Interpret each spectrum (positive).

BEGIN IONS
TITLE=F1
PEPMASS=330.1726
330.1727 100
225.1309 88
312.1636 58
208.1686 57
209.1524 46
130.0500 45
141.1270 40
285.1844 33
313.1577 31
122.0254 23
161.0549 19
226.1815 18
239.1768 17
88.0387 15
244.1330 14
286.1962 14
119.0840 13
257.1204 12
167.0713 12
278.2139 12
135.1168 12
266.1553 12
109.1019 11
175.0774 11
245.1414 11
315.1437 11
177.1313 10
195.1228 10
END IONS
Fragments: 312.1636 C16H26NO3S+, 225.1309 C13H21OS+. Ion formula probably C16H28NO4S+. Eluted at 4.9 min.

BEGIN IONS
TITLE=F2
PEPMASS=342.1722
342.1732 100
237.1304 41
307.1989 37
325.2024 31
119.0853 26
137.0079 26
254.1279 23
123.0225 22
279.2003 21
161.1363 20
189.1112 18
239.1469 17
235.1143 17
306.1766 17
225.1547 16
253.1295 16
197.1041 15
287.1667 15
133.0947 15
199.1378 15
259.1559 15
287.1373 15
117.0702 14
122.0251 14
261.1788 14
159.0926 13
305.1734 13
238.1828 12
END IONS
Ion formula probably C17H28NO4S+. This scan alone may not settle the call. Eluted at 4.9 min.

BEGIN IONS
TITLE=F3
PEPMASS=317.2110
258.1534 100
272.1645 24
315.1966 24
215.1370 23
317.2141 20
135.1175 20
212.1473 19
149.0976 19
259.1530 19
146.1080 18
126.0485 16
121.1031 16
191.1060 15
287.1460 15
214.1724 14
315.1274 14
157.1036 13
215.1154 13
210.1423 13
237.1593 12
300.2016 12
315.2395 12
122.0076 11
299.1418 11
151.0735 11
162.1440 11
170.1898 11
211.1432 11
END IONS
Fragment formulas: 191.1060 C12H15O2+, 135.1175 C10H15+. Ion formula probably C20H29O3+. Much of the strong signal is not assigned to this ion. Eluted at 4.9 min.

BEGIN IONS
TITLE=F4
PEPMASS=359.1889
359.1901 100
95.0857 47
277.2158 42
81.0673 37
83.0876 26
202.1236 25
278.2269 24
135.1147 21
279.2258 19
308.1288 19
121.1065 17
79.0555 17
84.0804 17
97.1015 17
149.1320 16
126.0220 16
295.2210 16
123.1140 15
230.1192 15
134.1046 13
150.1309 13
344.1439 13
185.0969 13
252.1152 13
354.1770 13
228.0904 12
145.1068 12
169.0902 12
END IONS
By mass alone: 97.1015 C7H13+, 95.0857 C7H11+, 84.0804 C5H10N+. Commonly read as 84.0804 (lysine or pipecolate immonium), though other structures fit. Eluted at 5.0 min.

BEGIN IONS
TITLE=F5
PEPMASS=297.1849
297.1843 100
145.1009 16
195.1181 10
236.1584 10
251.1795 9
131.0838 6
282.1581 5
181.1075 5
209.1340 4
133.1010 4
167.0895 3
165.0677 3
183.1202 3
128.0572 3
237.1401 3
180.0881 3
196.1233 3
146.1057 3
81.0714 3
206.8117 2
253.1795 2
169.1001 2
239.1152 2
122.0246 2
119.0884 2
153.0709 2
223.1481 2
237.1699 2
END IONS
Peaks explained: 251.1795 C19H23+, 145.1009 C11H13+. Composition C20H25O2+; not identified further. Eluted at 5.0 min.

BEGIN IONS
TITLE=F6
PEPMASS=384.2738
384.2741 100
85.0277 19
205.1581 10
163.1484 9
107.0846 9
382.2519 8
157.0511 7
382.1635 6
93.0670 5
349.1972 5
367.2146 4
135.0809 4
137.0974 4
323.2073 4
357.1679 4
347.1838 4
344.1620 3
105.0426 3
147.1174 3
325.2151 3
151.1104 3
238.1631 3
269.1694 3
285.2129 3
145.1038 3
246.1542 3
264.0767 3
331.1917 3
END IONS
Fragments: 205.1581 C14H21O+, 163.1484 C12H19+, 107.0846 C8H11+, 85.0277 C4H5O2+. Ion formula probably C21H38NO5+. Eluted at 5.0 min.

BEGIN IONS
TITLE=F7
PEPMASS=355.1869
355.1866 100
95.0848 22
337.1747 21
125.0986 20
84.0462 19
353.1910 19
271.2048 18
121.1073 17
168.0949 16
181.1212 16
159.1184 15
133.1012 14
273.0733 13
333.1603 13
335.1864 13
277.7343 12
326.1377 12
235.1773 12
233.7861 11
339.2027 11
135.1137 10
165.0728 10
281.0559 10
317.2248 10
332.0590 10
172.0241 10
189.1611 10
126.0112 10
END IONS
Peaks explained: 271.2048 C19H27O+, 181.1212 C11H17O2+, 133.1012 C10H13+, 95.0848 C7H11+. Ion formula probably C20H28NaO4+. Eluted at 5.0 min.

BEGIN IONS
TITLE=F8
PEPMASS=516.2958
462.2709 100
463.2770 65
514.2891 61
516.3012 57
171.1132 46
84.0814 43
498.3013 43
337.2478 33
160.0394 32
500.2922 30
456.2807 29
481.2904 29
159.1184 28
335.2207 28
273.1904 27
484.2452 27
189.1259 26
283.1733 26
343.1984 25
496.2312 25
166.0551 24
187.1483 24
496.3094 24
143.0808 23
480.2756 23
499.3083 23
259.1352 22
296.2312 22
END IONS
Ion formula probably C26H46NO7S+. This scan alone may not settle the call. Eluted at 5.0 min.

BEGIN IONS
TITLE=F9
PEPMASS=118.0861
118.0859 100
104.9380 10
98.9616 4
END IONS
Ion formula probably C5H12NO2+. Eluted at 5.0 min.

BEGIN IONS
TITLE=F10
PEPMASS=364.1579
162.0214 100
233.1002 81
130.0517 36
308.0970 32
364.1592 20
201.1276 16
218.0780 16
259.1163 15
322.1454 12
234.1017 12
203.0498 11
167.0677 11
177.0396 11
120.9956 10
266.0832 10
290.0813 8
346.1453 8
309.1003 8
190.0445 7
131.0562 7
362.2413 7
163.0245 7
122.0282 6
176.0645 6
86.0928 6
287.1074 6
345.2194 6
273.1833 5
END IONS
Peaks explained: 322.1454 C17H24NO3S+, 259.1163 C16H19OS+, 233.1002 C14H17OS+, 201.1276 C14H17O+, 162.0214 C5H8NO3S+, 120.9956 C3H5O3S+. Ion formula probably C19H26NO4S+. Eluted at 5.1 min.

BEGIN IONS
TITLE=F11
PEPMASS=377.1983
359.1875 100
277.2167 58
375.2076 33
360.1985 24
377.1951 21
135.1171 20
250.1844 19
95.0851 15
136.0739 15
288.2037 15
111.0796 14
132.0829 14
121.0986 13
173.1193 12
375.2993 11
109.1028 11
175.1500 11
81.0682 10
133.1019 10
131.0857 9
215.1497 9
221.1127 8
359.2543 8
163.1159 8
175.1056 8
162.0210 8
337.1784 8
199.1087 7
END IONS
Losses from the precursor: H2O to 359.1875. By mass alone: 135.1171 C10H15+, 133.1019 C10H13+, 95.0851 C7H11+. Eluted at 5.1 min.

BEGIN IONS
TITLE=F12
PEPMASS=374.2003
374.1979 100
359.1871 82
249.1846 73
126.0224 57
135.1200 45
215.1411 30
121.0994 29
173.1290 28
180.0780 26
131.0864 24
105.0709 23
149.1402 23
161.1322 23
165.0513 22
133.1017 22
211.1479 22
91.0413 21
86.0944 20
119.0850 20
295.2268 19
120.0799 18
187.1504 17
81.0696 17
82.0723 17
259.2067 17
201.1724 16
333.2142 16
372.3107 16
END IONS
Ion formula probably C18H32NO5S+. This scan alone may not settle the call. Eluted at 5.1 min.

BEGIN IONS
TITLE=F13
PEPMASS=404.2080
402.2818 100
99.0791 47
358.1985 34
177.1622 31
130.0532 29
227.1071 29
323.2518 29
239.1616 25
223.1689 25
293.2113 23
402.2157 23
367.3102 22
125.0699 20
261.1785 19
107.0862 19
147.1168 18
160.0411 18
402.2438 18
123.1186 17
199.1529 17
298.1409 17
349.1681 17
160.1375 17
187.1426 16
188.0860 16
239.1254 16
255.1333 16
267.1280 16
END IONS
By mass alone: 147.1168 C11H15+, 107.0862 C8H11+. Eluted at 5.1 min.

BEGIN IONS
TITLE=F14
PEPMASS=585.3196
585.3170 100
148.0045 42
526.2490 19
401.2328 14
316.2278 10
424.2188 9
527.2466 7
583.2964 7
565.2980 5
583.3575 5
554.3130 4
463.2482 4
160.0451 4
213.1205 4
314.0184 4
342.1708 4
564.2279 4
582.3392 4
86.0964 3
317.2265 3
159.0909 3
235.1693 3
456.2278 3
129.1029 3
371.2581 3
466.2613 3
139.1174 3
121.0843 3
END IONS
By mass alone: 159.0909 C10H11N2+, 129.1029 C6H13N2O+, 86.0964 C5H12N+. Eluted at 5.1 min.

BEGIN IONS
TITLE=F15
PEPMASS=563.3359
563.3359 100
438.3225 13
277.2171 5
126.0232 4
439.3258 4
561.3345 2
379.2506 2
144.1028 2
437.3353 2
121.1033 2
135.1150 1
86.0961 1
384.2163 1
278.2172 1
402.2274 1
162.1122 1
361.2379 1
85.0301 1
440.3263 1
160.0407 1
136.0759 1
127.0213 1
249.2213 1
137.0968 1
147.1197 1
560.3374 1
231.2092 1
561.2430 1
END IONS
Fragment formulas: 379.2506 C19H39O5S+, 277.2171 C18H29O2+. Ion formula probably C27H51N2O8S+. Eluted at 5.1 min.
Structure candidates for C27H50N2O8S [M+H]+, most likely first: C[N+](C)(C)CC(CC(=O)[O-])OC(=O)CCCCCCCC=CCCCCCCCC(=O)NCCS(=O)(=O)O (in silico): 0.18; other: 0.82

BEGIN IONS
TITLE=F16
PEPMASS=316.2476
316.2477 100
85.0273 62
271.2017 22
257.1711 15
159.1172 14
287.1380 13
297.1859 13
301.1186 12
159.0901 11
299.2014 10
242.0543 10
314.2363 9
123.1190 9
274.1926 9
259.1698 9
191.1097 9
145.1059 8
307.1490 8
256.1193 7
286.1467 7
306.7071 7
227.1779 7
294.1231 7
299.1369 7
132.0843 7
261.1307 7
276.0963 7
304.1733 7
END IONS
Ion formula probably C17H34NO4+. Eluted at 5.2 min.

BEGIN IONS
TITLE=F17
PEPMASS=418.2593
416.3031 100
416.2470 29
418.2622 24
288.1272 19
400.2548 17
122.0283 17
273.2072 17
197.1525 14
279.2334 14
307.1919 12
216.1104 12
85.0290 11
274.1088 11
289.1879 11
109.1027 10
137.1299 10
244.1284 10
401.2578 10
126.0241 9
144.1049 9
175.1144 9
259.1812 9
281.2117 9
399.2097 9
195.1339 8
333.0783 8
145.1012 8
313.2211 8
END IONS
Ion formula probably C21H40NO5S+. This scan alone may not settle the call. Eluted at 5.2 min.

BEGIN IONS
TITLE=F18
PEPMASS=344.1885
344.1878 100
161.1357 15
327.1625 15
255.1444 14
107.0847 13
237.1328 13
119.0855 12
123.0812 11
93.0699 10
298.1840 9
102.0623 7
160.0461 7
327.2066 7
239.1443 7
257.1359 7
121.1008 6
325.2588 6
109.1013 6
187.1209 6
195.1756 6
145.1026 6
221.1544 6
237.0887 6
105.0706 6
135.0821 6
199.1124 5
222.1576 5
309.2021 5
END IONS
Fragments: 327.1625 C17H27O4S+, 161.1357 C9H21S+. Ion formula probably C17H30NO4S+. Eluted at 5.2 min.

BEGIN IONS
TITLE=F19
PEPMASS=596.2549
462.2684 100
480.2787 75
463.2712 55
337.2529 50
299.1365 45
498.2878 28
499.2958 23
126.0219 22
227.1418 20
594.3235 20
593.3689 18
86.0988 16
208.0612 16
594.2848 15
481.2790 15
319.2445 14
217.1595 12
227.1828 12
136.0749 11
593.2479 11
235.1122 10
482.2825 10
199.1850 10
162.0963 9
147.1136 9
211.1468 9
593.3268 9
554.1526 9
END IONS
Fragment formulas: 498.2878 C26H44NO6S+, 463.2712 C23H43O7S+, 337.2529 C24H33O+, 126.0219 C2H8NO3S+. [M+H]+ of C26H45NO10S2; a weak lead is 3-Sulfocholyltaurine, CC(CCC(=O)NCCS(=O)(=O)O)C1CCC2C3C(O)CC4CC(OS(=O)(=O)O)CCC4(C)C3CC(O)C12C or something close to it. Likely class: Steroids and steroid derivatives. Eluted at 5.2 min.
Structure candidates for C26H45NO10S2 [M+H]+, most likely first: 3-Sulfocholyltaurine, CC(CCC(=O)NCCS(=O)(=O)O)C1CCC2C3C(O)CC4CC(OS(=O)(=O)O)CCC4(C)C3CC(O)C12C: 0.31; CC(CCC(=O)NCCS(=O)(=O)O)C1CCC2C3C(OS(=O)(=O)O)CC4CC(O)CCC4(C)C3CC(O)C12C: 0.07; CC(CCC(=O)NCCS(=O)(=O)O)C1CCC2C3C(OS(=O)(=O)O)C(O)C4CC(O)CCC4(C)C3CCC12C: 0.03; other: 0.59

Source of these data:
Organism: Mus musculus
Instrument: maXis
Study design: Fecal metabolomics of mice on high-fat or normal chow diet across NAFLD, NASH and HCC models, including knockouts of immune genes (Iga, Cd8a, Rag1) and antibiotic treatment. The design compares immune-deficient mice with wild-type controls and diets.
Treatment: high-fat diet
Material: feces
Health: NASH, obesity, HCC, ABX
Strain: C57Bl/6
Extract: ethanol-water (9:1)
Antibiotics: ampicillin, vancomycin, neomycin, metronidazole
Time: 11 months
Method: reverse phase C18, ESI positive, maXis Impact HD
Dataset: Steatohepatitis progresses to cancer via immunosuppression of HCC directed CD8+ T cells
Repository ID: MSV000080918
